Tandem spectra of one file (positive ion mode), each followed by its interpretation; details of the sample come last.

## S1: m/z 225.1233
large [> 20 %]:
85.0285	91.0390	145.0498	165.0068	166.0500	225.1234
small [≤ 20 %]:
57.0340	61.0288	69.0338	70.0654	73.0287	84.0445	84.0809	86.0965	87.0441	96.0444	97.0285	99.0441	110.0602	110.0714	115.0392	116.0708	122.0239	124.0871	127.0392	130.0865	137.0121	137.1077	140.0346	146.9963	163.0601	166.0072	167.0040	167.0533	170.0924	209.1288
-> Losses from the precursor: C3H9N to 166.0500. Small ions: 140.0346 C6H6NO3+, 130.0865 C6H12NO2+, 127.0392 C6H7O3+, 97.0285 C5H5O2+, 96.0444 C5H6NO+, 91.0390 C3H7O3+, 87.0441 C4H7O2+, 85.0285 C4H5O2+, 84.0809 C5H10N+, 73.0287 C3H5O2+, 61.0288 C2H5O2+. Formula candidates: C11H17N2O3+ (76% of fragment height). Observed at 18 s.

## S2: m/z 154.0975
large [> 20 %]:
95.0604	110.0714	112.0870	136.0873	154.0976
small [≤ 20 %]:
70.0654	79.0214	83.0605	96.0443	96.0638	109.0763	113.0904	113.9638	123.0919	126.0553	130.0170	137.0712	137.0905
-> [M+H]+ of C7H11N3O, probably N-Acetylhistamine, CC(=O)NCCc1c[nH]cn1. (p = 0.86). Observed at 17 s.
Fragment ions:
154.0976 C7H12N3O+ precursor
136.0873 C7H10N3+
112.0870 C5H10N3+
110.0714 C5H8N3+
95.0604 C5H7N2+ from *CCc1c[nH]cn1
Structure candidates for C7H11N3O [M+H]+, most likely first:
0.86 N-Acetylhistamine, CC(=O)NCCc1c[nH]cn1
0.14 other

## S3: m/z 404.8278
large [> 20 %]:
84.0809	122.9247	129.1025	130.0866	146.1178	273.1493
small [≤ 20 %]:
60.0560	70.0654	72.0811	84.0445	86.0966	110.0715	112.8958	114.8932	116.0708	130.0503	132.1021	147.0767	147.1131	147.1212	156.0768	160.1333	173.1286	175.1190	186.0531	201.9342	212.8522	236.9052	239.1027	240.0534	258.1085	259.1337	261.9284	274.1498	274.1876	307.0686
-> Small ions: 173.1286 C8H17N2O2+, 160.1333 C8H18NO2+, 156.0768 C6H10N3O2+, 147.1131 C6H15N2O2+, 147.0767 C5H11N2O3+, 146.1178 C7H16NO2+, 132.1021 C6H14NO2+, 130.0866 C6H12NO2+, 130.0503 C5H8NO3+, 129.1025 C6H13N2O+, 116.0708 C5H10NO2+, 110.0715 C5H8N3+, 86.0966 C5H12N+, 84.0809 C5H10N+, 84.0445 C4H6NO+, 72.0811 C4H10N+, 70.0654 C4H8N+. Often a marker: 84.0809 (lysine or pipecolate immonium), 70.0654 (proline immonium); isomers are possible. Observed at 15 s.

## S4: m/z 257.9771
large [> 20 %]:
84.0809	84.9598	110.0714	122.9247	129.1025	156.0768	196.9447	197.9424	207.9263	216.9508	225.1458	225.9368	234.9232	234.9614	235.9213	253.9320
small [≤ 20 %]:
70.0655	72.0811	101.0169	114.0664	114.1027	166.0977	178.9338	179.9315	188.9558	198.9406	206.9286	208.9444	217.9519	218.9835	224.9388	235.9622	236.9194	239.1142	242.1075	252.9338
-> Reads as inorganic or metal-containing ion. (p = 0.65). Observed at 12 s.

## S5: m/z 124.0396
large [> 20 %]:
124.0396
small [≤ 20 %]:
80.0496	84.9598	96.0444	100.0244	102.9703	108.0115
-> Tentatively nicotinic acid, O=C(O)c1cccnc1 (C6H5NO2, [M+H]+). Class: Pyridines and derivatives. (p = 0.62). Observed at 17 s.
Fragment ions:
124.0396 C6H6NO2+ precursor
96.0444 C5H6NO+
80.0496 C5H6N+
Structure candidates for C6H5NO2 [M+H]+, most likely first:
0.62 nicotinic acid, O=C(O)c1cccnc1
0.09 Isonicotinic acid, O=C(O)c1ccncc1
0.03 1,4-dihydrofuro[3,4-b]pyrrol-6-one, O=C1OCc2cc[nH]c21
0.26 other

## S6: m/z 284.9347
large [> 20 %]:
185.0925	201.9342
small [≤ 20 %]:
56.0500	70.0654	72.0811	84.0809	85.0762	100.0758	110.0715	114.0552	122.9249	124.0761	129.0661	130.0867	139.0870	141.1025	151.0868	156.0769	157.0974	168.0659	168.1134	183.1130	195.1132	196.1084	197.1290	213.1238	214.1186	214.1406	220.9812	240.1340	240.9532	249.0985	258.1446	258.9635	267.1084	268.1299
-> Reads as inorganic or metal-containing ion. A better scan would help confirm this. (p = 0.78). Observed at 13 s.

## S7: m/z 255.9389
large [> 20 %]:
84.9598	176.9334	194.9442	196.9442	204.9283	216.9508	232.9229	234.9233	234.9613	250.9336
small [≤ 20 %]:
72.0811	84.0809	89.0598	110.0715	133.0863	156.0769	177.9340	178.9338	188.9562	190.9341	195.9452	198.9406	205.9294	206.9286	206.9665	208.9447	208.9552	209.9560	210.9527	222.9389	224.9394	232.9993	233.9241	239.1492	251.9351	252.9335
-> Reads as inorganic or metal-containing ion. (p = 0.80). Observed at 12 s.

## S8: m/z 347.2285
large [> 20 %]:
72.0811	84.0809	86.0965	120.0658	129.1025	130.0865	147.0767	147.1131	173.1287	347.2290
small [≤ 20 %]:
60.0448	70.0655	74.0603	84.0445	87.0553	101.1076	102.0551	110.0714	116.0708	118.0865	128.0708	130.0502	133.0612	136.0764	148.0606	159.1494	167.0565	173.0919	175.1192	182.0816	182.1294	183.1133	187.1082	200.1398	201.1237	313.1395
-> Tentatively serylisoleucyllysine, CCC(C)C(NC(=O)C(N)CO)C(=O)NC(CCCCN)C(=O)O or a related isomer (C15H30N4O5, [M+H]+). Class: Polypeptides. (p = 0.52). Observed at 19 s.
Fragment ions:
347.2290 C15H31N4O5+ precursor
201.1237 C9H17N2O3+
200.1398 C9H18N3O2+
187.1082 C8H15N2O3+
183.1133 C9H15N2O2+
182.1294 C9H16N3O+
182.0816 C9H12NO3+
175.1192 C6H15N4O2+
173.1287 C8H17N2O2+
173.0919 C7H13N2O3+
167.0565 C6H7N4O2+
159.1494 C8H19N2O+
148.0606 C5H10NO4+
147.1131 C6H15N2O2+
147.0767 C5H11N2O3+
136.0764 C8H10NO+
133.0612 C4H9N2O3+
130.0865 C6H12NO2+
130.0502 C5H8NO3+
129.1025 C6H13N2O+
128.0708 C6H10NO2+
120.0658 C4H10NO3+
118.0865 C5H12NO2+
116.0708 C5H10NO2+
110.0714 C5H8N3+
102.0551 C4H8NO2+
101.1076 C5H13N2+
87.0553 C3H7N2O+
86.0965 C5H12N+
84.0809 C5H10N+
84.0445 C4H6NO+
74.0603 C3H8NO+
72.0811 C4H10N+
70.0655 C4H8N+
60.0448 C2H6NO+
Structure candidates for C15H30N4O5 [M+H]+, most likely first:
0.13 isoleucylseryllysine, CCC(C)C(N)C(=O)NC(CO)C(=O)NC(CCCCN)C(=O)O
0.09 Leu-Ser-Lys, CC(C)CC(N)C(=O)NC(CO)C(=O)NC(CCCCN)C(=O)O
0.06 serylisoleucyllysine, CCC(C)C(NC(=O)C(N)CO)C(=O)NC(CCCCN)C(=O)O
0.05 serylleucyllysine, CC(C)CC(NC(=O)C(N)CO)C(=O)NC(CCCCN)C(=O)O
0.67 other

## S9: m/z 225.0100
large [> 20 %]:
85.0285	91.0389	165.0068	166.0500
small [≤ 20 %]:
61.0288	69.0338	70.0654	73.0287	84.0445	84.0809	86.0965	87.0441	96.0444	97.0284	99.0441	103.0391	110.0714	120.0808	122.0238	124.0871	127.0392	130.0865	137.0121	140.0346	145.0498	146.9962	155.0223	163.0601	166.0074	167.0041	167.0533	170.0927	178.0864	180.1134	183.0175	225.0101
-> Not annotated. Observed at 18 s.

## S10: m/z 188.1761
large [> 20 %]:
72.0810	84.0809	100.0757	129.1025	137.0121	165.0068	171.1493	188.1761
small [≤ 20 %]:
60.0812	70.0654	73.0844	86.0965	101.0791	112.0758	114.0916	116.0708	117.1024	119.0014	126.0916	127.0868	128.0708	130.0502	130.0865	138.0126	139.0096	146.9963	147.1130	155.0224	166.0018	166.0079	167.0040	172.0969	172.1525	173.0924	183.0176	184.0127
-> [M+H]+ of C9H21N3O; probably N1-Acetylspermidine, CC(=O)NCCCNCCCCN or a near isomer. (p = 0.78). Observed at 15 s.
Fragment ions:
188.1761 C9H22N3O+ precursor
171.1493 C9H19N2O+
129.1025 C6H13N2O+
117.1024 C5H13N2O+
100.0757 C5H10NO+
86.0965 C5H12N+
84.0809 C5H10N+
72.0810 C4H10N+
70.0654 C4H8N+
60.0812 C3H10N+
Structure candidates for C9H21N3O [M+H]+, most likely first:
0.49 N1-Acetylspermidine, CC(=O)NCCCNCCCCN
0.51 other

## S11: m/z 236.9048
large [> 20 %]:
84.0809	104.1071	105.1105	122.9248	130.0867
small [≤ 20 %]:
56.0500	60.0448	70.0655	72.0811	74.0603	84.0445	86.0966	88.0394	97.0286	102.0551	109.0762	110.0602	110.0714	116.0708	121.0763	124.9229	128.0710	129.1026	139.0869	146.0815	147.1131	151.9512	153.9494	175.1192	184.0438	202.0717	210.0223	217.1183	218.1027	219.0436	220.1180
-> Unassigned. Observed at 13 s.

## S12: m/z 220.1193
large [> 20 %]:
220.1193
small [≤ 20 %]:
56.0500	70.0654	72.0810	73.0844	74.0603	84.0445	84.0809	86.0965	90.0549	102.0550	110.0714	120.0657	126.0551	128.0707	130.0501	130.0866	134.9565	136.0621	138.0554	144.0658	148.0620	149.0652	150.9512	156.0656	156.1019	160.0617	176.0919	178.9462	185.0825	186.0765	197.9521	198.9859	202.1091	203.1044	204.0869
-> [M+H]+ of C10H13N5O; probably Zeatin, CC(=CCNc1nc[nH]c2ncnc1-2)CO or a near isomer. (p = 0.76). Observed at 16 s.
Fragment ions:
220.1193 C10H14N5O+ precursor
202.1091 C10H12N5+
185.0825 C10H9N4+
160.0617 C7H6N5+
148.0620 C6H6N5+
136.0621 C5H6N5+
84.0809 C5H10N+
84.0445 C4H6NO+
74.0603 C3H8NO+
72.0810 C4H10N+
70.0654 C4H8N+
Structure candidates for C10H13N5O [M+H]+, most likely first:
0.47 Zeatin, CC(=CCNc1nc[nH]c2ncnc1-2)CO
0.06 1-(7H-purin-6-yl)piperidin-4-ol, OC1CCN(c2ncnc3nc[nH]c23)CC1
0.47 other

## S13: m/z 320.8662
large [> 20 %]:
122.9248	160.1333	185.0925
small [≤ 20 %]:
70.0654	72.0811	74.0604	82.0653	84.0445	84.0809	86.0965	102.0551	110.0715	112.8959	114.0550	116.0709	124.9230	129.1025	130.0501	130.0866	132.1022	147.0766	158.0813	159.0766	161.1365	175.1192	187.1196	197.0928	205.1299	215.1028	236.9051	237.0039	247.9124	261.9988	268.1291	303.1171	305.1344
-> Reads as inorganic or metal-containing ion. A better scan would help confirm this. (p = 0.78). Observed at 14 s.

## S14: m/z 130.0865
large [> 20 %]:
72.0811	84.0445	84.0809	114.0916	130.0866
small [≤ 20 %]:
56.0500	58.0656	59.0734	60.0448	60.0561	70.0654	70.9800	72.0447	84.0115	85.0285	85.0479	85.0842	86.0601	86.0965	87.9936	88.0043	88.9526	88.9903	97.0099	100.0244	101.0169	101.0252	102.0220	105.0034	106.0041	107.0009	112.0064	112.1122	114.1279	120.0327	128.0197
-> Likely formula C6H11NO2 ([M+H]+, ion C6H12NO2+). Class: Carboxylic acids and derivatives. (p = 0.89). Observed at 13 s.
Fragment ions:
130.0866 C6H12NO2+ precursor
86.0965 C5H12N+
84.0809 C5H10N+
84.0445 C4H6NO+
72.0811 C4H10N+
72.0447 C3H6NO+
58.0656 C3H8N+
Structure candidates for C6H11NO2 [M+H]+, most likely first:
0.31 Pipecolic acid, O=C(O)C1CCCCN1
0.69 other

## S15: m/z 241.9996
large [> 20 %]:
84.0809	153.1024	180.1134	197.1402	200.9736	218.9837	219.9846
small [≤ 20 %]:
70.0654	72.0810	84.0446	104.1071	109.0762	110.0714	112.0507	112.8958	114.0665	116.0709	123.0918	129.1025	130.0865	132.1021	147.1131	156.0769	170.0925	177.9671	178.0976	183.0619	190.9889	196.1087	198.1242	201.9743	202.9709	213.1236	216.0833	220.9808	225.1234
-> Reads as inorganic or metal-containing ion. A better scan would help confirm this. (p = 0.78). Observed at 14 s.

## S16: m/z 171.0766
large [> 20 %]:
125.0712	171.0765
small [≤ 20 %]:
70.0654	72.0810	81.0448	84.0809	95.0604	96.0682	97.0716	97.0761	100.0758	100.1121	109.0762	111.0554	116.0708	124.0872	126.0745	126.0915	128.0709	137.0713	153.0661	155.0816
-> Tentatively 1-methyl-5-imidazolelactic acid, Cn1cncc1CC(O)C(=O)O (C7H10N2O3, [M+H]+). Class: Azoles. (p = 0.63). Observed at 16 s.
Fragment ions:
171.0765 C7H11N2O3+ precursor
153.0661 C7H9N2O2+
125.0712 C6H9N2O+
109.0762 C6H9N2+
100.0758 C5H10NO+
97.0761 C5H9N2+
95.0604 C5H7N2+
Structure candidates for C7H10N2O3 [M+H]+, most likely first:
0.63 1-methyl-5-imidazolelactic acid, Cn1cncc1CC(O)C(=O)O
0.37 other
